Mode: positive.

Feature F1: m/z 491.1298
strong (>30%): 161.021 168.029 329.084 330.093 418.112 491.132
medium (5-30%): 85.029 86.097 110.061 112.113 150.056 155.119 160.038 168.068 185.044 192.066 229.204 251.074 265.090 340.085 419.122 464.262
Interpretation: Low-mass fragments fit 110.061 C6H8NO+, 85.029 C4H5O2+. No confident formula. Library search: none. Retention time: 59 s.

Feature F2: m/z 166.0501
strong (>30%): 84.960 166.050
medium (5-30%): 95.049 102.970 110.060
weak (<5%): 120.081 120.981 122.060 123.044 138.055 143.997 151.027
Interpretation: Reads as calcium adduct ion (CaC2H12N3O3+). Estimated probability 0.59. Retention time: 59 s.

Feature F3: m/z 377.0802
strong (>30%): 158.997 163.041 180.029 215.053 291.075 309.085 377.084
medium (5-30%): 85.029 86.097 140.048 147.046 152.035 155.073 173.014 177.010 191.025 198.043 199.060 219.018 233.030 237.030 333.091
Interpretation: Mass differences fit CO2 to 333.091. Low-mass fragments fit 86.097 C5H12N+, 85.029 C4H5O2+. No confident formula. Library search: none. Retention time: 60 s.

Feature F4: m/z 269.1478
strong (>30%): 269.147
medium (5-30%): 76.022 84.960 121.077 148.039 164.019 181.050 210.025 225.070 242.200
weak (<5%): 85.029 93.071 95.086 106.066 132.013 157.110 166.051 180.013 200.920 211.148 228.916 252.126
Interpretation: Ion formula C11H22N2NaO4+; adduct and structure open. This ion alone may not settle the call. Retention time: 60 s.

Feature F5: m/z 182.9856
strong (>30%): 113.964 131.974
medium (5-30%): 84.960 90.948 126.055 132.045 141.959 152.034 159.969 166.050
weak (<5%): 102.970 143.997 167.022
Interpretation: Reads as inorganic or metal-containing ion. Estimated probability 0.80. Retention time: 60 s.

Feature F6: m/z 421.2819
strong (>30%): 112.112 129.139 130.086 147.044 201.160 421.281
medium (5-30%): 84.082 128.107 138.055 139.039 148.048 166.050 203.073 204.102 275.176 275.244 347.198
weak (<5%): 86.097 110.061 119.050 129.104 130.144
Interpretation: Likely formula C22H36N4O4 ([M+H]+, ion C22H37N4O4+). Estimated probability 0.87. Retention time: 60 s.
Fragment ions: 84.082 = C5H10N+; 86.097 = C5H12N+; 112.112 = C7H14N+; 128.107 = C7H14NO+; 129.139 = C7H17N2+; 130.086 = C6H12NO2+; 138.055 = C7H8NO2+; 139.039 = C7H7O3+; 147.044 = C9H7O2+; 166.050 = C8H8NO3+; 201.160 = C10H21N2O2+; 203.073 = C15H9N+•; 204.102 = C12H14NO2+; 275.176 = C16H23N2O2+; 275.244 = C13H31N4O2+; 347.198 = C19H27N2O4+ loss of C3H10N2; 421.281 = C22H37N4O4+ precursor

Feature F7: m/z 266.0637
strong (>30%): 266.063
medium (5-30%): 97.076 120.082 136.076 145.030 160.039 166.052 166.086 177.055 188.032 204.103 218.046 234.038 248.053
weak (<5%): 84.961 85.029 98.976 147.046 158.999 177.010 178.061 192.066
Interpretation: Best ion formula, uncertain: C10H13NNaO6+. Estimated probability 0.70. Retention time: 61 s.
Fragment ions: 85.029 = C4H5O2+; 136.076 = C8H10NO+; 160.039 = C9H6NO2+; 177.055 = C10H9O3+ loss of H4NNaO3; 188.032 = C8H7NNaO3+ loss of C2H6O3; 192.066 = C10H10NO3+ loss of H3NaO3; 234.038 = C9H9NNaO5+ loss of CH4O; 248.053 = C10H11NNaO5+ loss of H2O; 266.063 = C10H13NNaO6+ precursor

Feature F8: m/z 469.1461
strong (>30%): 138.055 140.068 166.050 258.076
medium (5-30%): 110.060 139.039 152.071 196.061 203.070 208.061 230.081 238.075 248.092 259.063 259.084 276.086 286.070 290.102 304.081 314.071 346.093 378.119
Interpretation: Low-mass fragments fit 152.071 C8H10NO2+, 139.039 C7H7O3+, 138.055 C7H8NO2+, 110.060 C6H8NO+. No confident formula. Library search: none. Retention time: 62 s.

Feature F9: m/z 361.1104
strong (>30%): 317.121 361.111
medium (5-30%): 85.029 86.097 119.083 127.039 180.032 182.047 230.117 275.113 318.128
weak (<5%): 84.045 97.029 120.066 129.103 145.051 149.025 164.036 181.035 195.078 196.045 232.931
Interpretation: Mass differences fit CO2 to 317.121. Low-mass fragments fit 120.066 C4H10NO3+, 97.029 C5H5O2+, 86.097 C5H12N+, 85.029 C4H5O2+, 84.045 C4H6NO+. No confident formula. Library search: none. Retention time: 62 s.

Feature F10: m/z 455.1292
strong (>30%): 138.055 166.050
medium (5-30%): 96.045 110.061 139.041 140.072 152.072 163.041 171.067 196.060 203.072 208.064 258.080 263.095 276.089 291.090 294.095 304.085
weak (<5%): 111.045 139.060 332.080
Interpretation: Low-mass fragments fit 138.055 C7H8NO2+, 96.045 C5H6NO+. No confident formula. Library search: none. Retention time: 63 s.

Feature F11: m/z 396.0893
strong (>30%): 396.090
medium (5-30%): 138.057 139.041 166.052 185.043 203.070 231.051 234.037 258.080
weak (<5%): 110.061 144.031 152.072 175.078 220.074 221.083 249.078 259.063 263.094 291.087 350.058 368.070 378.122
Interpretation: Likely formula C15H19NO10 ([M+Na]+, ion C15H19NNaO10+). A better scan would help confirm this. Estimated probability 0.78. Retention time: 64 s.
Candidates for C15H19NO10 [M+Na]+, with the chance of each: DIMBOA + O-Hex, COc1ccc2c(c1)OC(OC1OC(CO)C(O)C(O)C1O)C(=O)N2O (0.35); COC(=O)CC(C=CC(=O)O)=C(C#N)OC1OC(CO)C(O)C(O)C1O (0.05); not listed (0.60)
Fragment ions: 185.043 = C6H10NaO5+; 203.070 = C12H11O3+; 231.051 = C9H11O7+; 234.037 = C9H9NNaO5+; 368.070 = C14H17NaO10+•; 396.090 = C15H19NNaO10+ precursor

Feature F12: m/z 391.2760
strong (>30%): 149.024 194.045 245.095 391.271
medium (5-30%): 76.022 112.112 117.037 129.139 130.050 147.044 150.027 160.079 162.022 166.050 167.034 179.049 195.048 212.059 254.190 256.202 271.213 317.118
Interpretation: Low-mass fragments fit 130.050 C5H8NO3+, 129.139 C7H17N2+, 112.112 C7H14N+. No confident formula. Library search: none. Retention time: 64 s.

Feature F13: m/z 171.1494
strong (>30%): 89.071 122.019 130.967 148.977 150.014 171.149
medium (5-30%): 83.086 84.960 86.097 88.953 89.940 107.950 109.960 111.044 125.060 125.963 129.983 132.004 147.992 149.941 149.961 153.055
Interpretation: Best ion formula, uncertain: C9H19N2O+. A better scan would help confirm this. Some main peaks are unassigned, so the spectrum may be mixed. Retention time: 64 s.

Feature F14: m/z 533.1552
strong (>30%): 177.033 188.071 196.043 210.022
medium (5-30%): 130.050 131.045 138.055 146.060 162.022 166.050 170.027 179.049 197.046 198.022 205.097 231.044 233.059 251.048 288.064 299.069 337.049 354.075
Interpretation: Likely formula C20H28N4O11S ([M+H]+, ion C20H29N4O11S+). Estimated probability 0.81. Retention time: 64 s.
Fragment ions: 130.050 = C5H8NO3+; 131.045 = C4H7N2O3+; 138.055 = C7H8NO2+; 146.060 = C9H8NO+; 162.022 = C5H8NO3S+; 166.050 = C8H8NO3+; 170.027 = C7H8NO2S+; 188.071 = C11H10NO2+; 196.043 = C9H10NO2S+; 198.022 = C8H8NO3S+; 205.097 = C11H13N2O2+; 210.022 = C9H8NO3S+; 299.069 = C12H15N2O5S+; 337.049 = C14H13N2O6S+; 354.075 = C14H16N3O6S+

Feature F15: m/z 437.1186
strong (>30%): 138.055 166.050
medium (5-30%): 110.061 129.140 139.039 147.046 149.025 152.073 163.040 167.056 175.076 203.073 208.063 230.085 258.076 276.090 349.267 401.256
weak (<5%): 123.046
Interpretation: Low-mass fragments fit 139.039 C7H7O3+, 138.055 C7H8NO2+. No confident formula. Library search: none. Retention time: 65 s.

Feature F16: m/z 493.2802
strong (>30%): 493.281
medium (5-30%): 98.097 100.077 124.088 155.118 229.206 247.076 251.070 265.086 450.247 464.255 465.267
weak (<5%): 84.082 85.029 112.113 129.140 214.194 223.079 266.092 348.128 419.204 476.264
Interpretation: Likely formula C28H36N4O4 ([M+H]+, ion C28H37N4O4+). Estimated probability 0.71. Retention time: 65 s.
Candidates for C28H36N4O4 [M+H]+, with the chance of each: O=C1C2c3cc(ccc3OC2c2ccc(O)cc2)C2CC(O)=NCCCN1CCCCNCCCN2 (0.35); O=C1CC2NCCCNCCCCN(CCCN1)C(=O)C=Cc1ccc(O)c(c1)Oc1ccc2cc1 (0.06); O=C1CC2NCCCNCCCCN(CCCN1)C(=O)C1c3c(cccc32)OC1c1ccc(O)cc1 (0.05); not listed (0.54)
Fragment ions: 84.082 = C5H10N+; 85.029 = C4H5O2+; 98.097 = C6H12N+; 100.077 = C5H10NO+; 124.088 = C6H10N3+; 155.118 = C8H15N2O+; 247.076 = C17H11O2+; 251.070 = C16H11O3+; 265.086 = C17H13O3+; 266.092 = C15H12N3O2+; 464.255 = C27H34N3O4+ loss of CH3N; 493.281 = C28H37N4O4+ precursor

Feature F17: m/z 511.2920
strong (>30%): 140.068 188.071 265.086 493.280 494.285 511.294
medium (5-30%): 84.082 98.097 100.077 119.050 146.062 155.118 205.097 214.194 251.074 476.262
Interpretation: Likely formula C28H38N4O5 ([M+H]+, ion C28H39N4O5+). A better scan would help confirm this. Estimated probability 0.84. Retention time: 66 s.
Fragment ions: 84.082 = C5H10N+; 98.097 = C6H12N+; 100.077 = C5H10NO+; 119.050 = C8H7O+; 155.118 = C8H15N2O+; 188.071 = C11H10NO2+; 205.097 = C11H13N2O2+; 265.086 = C17H13O3+; 493.280 = C28H37N4O4+ loss of H2O; 511.294 = C28H39N4O5+ precursor

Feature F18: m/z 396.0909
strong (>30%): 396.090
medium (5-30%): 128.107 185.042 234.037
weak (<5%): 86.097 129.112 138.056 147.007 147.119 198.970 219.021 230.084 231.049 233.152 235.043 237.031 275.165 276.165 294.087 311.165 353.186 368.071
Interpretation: Likely formula C15H19NO10 ([M+Na]+, ion C15H19NNaO10+). Estimated probability 0.81. Retention time: 69 s.
Candidates for C15H19NO10 [M+Na]+, with the chance of each: DIMBOA + O-Hex, COc1ccc2c(c1)OC(OC1OC(CO)C(O)C(O)C1O)C(=O)N2O (0.47); COC(=O)CC(C=CC(=O)O)=C(C#N)OC1OC(CO)C(O)C(O)C1O (0.07); not listed (0.46)
Fragment ions: 86.097 = C5H12N+; 128.107 = C7H14NO+; 185.042 = C6H10NaO5+; 198.970 = CH4NaO10+; 231.049 = C9H11O7+; 234.037 = C9H9NNaO5+; 396.090 = C15H19NNaO10+ precursor

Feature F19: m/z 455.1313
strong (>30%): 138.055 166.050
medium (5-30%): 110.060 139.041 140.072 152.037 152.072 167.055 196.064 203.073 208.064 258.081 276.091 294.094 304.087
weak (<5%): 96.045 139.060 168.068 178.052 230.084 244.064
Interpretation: Low-mass fragments fit 140.072 C7H10NO2+, 138.055 C7H8NO2+, 110.060 C6H8NO+. No confident formula. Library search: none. Retention time: 70 s.

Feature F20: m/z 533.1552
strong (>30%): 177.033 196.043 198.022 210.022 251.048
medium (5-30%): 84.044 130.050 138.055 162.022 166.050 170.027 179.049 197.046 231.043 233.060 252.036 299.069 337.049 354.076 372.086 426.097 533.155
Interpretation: Likely formula C20H28N4O11S ([M+H]+, ion C20H29N4O11S+). Estimated probability 0.81. Retention time: 70 s.
Fragment ions: 84.044 = C4H6NO+; 130.050 = C5H8NO3+; 138.055 = C7H8NO2+; 162.022 = C5H8NO3S+; 166.050 = C8H8NO3+; 170.027 = C7H8NO2S+; 196.043 = C9H10NO2S+; 198.022 = C8H8NO3S+; 210.022 = C9H8NO3S+; 252.036 = C7H10NO9+; 299.069 = C12H15N2O5S+; 337.049 = C14H13N2O6S+; 372.086 = C14H18N3O7S+; 426.097 = C17H20N3O8S+; 533.155 = C20H29N4O11S+ precursor

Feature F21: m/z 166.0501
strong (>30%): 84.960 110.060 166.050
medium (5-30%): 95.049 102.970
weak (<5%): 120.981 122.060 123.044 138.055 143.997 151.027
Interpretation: Ion formula C8H8NO3+; adduct and structure open. Possibly formed in the source. Retention time: 71 s.

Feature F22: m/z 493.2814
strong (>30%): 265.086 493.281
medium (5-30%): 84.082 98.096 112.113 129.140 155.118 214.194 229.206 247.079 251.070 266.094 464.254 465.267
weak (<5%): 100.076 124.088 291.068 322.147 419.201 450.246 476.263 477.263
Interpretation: Likely formula C28H36N4O4 ([M+H]+, ion C28H37N4O4+). Estimated probability 0.72. Retention time: 71 s.
Candidates for C28H36N4O4 [M+H]+, with the chance of each: O=C1C2c3cc(ccc3OC2c2ccc(O)cc2)C2CC(O)=NCCCN1CCCCNCCCN2 (0.35); O=C1CC2NCCCNCCCCN(CCCN1)C(=O)C=Cc1ccc(O)c(c1)Oc1ccc2cc1 (0.06); O=C1CC2NCCCNCCCCN(CCCN1)C(=O)C1c3c(cccc32)OC1c1ccc(O)cc1 (0.05); not listed (0.54)
Fragment ions: 84.082 = C5H10N+; 98.096 = C6H12N+; 100.076 = C5H10NO+; 155.118 = C8H15N2O+; 251.070 = C16H11O3+; 265.086 = C17H13O3+; 266.094 = C15H12N3O2+; 464.254 = C27H34N3O4+ loss of CH3N; 493.281 = C28H37N4O4+ precursor

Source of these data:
Species: Zea mays with Bacillus subtilis
MS platform: Q-Exactive
Preparation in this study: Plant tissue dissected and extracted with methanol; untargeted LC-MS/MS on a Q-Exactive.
Treatment: Bacillus subtilis inoculation
Extract: methanol
Material: corn plant tissue
Project: Corn-Bacillus Interaction V
